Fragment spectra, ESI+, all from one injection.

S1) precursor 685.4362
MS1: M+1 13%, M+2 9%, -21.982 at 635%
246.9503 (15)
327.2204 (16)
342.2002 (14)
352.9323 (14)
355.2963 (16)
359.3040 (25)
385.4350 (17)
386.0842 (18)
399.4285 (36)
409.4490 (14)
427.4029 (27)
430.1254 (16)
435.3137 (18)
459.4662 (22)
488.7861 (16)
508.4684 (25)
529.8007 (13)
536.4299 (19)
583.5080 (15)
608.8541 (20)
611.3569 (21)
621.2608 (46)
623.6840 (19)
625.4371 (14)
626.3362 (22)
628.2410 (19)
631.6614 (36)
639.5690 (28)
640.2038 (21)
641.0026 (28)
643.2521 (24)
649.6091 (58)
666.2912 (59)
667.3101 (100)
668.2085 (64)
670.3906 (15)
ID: Tentative composition C42H63NaO4P+. Another ion of the same compound would help confirm this. Some main peaks are unassigned, so the spectrum may be mixed. It comes off at 5579 s. Energy setting: 35.

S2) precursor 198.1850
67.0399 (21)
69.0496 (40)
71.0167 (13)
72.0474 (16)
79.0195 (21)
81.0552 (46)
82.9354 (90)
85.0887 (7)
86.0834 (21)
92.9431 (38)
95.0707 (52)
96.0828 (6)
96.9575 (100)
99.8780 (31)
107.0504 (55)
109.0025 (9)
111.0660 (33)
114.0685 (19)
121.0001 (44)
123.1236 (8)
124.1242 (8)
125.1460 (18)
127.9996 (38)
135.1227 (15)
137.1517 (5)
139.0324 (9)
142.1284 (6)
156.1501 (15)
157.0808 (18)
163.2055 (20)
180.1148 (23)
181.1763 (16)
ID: Tentative composition C12H24NO+. Some main peaks are unassigned, so the spectrum may be mixed. It comes off at 5622 s. Energy setting: 35.

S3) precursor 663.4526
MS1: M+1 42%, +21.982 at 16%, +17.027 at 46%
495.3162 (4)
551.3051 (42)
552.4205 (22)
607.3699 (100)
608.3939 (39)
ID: Tentative composition C42H64O4P+. This scan alone may not settle the call. Some main peaks are unassigned, so the spectrum may be mixed. It comes off at 5582 s. Energy setting: 35.

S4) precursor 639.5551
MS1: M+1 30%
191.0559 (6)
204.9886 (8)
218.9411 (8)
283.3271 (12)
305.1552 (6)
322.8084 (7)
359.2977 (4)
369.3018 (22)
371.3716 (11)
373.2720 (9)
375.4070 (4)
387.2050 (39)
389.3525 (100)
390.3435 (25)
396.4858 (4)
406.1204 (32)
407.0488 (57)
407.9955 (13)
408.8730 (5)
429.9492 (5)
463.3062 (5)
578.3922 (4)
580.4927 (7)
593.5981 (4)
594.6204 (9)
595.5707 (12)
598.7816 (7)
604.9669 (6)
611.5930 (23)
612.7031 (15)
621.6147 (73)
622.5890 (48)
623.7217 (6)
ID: Tentative composition C39H75O6+. This scan alone may not settle the call. Some main peaks are unassigned, so the spectrum may be mixed. It comes off at 5647 s. Energy setting: 35.

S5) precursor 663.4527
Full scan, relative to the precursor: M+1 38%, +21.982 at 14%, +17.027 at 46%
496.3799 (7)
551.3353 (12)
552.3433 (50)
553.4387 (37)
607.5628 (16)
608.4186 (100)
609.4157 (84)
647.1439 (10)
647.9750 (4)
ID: Tentative composition C42H64O4P+. This scan alone may not settle the call. It comes off at 5567 s. Energy setting: 35.

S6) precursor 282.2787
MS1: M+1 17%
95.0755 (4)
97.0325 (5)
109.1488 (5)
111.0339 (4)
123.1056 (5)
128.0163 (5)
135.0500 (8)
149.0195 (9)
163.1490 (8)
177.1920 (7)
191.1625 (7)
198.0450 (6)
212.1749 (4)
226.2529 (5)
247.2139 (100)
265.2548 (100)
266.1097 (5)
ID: Tentative composition C18H36NO+. It comes off at 5535 s. Energy setting: 35.

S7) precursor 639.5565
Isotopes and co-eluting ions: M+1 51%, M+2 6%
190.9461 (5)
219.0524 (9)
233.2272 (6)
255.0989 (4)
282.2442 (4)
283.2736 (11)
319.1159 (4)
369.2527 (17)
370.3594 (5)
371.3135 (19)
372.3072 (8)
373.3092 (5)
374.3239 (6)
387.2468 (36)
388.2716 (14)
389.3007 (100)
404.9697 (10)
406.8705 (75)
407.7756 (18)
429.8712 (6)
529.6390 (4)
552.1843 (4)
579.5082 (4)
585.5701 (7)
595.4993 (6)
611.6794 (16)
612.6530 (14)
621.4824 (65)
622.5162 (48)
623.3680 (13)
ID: Tentative composition C39H75O6+. This scan alone may not settle the call. Some main peaks are unassigned, so the spectrum may be mixed. It comes off at 5644 s. Energy setting: 35.

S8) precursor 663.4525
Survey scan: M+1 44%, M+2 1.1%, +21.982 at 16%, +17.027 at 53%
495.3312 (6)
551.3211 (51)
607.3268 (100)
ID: Tentative composition C42H64O4P+. This scan alone may not settle the call. Some main peaks are unassigned, so the spectrum may be mixed. It comes off at 5576 s. Energy setting: 35.

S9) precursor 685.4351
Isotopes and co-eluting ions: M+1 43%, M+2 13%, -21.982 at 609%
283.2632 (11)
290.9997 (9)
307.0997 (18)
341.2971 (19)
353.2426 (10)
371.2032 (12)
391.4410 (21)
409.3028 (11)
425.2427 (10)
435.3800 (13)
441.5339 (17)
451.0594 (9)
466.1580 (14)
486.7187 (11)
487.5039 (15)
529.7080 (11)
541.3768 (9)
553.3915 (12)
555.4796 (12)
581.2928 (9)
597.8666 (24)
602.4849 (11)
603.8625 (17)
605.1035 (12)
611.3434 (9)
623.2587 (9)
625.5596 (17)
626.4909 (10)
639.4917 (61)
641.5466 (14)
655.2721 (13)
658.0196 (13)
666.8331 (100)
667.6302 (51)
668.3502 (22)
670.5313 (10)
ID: Tentative composition C42H63NaO4P+. Another ion of the same compound would help confirm this. Some main peaks are unassigned, so the spectrum may be mixed. It comes off at 5577 s. Energy setting: 35.

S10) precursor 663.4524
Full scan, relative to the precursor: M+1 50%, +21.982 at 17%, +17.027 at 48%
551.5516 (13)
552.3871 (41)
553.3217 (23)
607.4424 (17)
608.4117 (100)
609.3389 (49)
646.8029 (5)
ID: Tentatively Tris(2,4-di-tert-butylphenyl)phosphate, CC(C)(C)c1ccc(OP(=O)(Oc2ccc(C(C)(C)C)cc2C(C)(C)C)Oc2ccc(C(C)(C)C)cc2C(C)(C)C)c(C(C)(C)C)c1 or a related isomer (C42H63O4P, [M+H]+). This scan alone may not settle the call. Confidence 0.60. It comes off at 5590 s. Energy setting: 35.
Candidates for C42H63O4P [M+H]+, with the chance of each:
- Tris(2,4-di-tert-butylphenyl)phosphate, CC(C)(C)c1ccc(OP(=O)(Oc2ccc(C(C)(C)C)cc2C(C)(C)C)Oc2ccc(C(C)(C)C)cc2C(C)(C)C)c(C(C)(C)C)c1 30%
- something else 70%

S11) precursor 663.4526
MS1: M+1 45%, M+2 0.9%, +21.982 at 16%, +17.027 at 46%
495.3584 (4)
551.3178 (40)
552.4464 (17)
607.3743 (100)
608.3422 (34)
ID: Tentative composition C42H64O4P+. This scan alone may not settle the call. Some main peaks are unassigned, so the spectrum may be mixed. It comes off at 5584 s. Energy setting: 35.

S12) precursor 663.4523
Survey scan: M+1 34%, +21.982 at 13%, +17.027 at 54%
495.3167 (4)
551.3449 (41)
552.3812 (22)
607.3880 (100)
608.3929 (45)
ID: Tentative composition C42H64O4P+. This scan alone may not settle the call. It comes off at 5587 s. Energy setting: 35.

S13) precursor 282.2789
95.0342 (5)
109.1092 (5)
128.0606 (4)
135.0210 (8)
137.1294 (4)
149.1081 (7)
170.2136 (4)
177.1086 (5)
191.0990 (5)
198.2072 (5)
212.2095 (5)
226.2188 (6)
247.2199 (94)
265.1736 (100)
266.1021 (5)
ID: Tentative composition C18H36NO+. Some main peaks are unassigned, so the spectrum may be mixed. It comes off at 5539 s. Energy setting: 35.

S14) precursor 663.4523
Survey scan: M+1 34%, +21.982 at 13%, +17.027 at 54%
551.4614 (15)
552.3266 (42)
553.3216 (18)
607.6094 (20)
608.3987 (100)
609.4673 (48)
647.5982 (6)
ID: Tentative composition C42H64O4P+. This scan alone may not settle the call. Some main peaks are unassigned, so the spectrum may be mixed. It comes off at 5588 s. Energy setting: 35.

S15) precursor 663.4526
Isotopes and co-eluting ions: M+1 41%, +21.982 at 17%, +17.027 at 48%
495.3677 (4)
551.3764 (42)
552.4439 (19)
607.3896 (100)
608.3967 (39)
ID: Precursor loses C4H8 to 607.3896. Candidate ion formulas, none certain: C35H69O7P2+, score 0.13. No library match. It comes off at 5536 s. Energy setting: 35.

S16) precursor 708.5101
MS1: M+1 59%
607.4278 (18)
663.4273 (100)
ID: Tentative composition C49H67NNaO+. Some main peaks are unassigned, so the spectrum may be mixed. It comes off at 5572 s. Energy setting: 35.

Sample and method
Instrument: LTQ-FT (Thermo Fisher Scientific)
Sample: blank or medium control
Dataset: LC-MS analysis of parsley
